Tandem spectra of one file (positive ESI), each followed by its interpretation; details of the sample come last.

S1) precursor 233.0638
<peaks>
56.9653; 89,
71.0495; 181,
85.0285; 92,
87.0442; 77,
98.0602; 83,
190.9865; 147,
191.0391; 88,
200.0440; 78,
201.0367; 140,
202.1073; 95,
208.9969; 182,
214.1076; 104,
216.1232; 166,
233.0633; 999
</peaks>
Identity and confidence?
Best ion formula, uncertain: C7H14NaO7+. This spectrum alone may not be enough to confirm it. Observed at 20 s.

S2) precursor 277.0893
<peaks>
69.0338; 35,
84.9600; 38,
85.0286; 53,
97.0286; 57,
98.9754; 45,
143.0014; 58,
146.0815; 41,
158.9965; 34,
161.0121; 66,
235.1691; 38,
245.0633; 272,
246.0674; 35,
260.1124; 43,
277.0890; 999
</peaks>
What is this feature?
Ion C9H18NaO8+, likely [M+Na]+ of C9H18O8; structure open. Observed at 20 s.

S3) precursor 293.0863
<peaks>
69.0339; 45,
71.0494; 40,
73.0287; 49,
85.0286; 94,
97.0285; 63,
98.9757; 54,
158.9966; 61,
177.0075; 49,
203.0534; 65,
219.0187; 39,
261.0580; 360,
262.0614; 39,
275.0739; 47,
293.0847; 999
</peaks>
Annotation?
Fragments with one fitting formula: 85.0286 C4H5O2+, 73.0287 C3H5O2+. No formula scored well. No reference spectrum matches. Observed at 20 s.

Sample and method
MS platform: Q Exactive
Preparation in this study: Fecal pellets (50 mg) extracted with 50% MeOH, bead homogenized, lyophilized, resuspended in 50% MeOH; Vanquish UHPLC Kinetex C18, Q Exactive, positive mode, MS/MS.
Run type: medium control
Material: bedding
Title: ONR RatStudy
Keywords: Sleep Deprivation
